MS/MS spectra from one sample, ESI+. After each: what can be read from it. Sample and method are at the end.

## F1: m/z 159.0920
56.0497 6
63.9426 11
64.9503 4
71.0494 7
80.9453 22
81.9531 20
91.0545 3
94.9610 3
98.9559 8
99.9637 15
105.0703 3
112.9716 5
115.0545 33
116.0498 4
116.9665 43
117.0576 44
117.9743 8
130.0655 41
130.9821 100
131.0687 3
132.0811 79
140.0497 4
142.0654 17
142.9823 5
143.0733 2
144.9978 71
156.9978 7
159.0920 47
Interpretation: Ion formula probably C10H11N2+. tR 513 s.

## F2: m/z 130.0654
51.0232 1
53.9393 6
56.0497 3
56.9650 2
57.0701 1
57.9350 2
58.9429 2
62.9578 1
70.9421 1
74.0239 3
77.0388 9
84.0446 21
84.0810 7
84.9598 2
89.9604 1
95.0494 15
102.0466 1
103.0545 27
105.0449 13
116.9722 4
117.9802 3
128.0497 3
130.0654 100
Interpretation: The ion is C9H8N+. May be an in-source fragment. tR 514 s.

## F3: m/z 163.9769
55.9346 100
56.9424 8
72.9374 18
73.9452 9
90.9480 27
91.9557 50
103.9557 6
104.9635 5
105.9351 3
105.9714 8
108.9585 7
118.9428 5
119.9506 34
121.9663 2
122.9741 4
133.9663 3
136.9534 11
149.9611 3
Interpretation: Reads as inorganic or metal-containing ion. tR 511 s.

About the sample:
Organism or sample type: Mus musculus
Instrument: Orbitrap ID-X
Preparation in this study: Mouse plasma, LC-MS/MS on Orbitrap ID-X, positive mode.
Method: positive mode, Orbitrap ID-X
Treatment: Daboia russelii venom
Time: 24 h
Material: plasma
Data set: Snake Metabolomics bothrops Daboia
Keywords: Snake Metabolomics
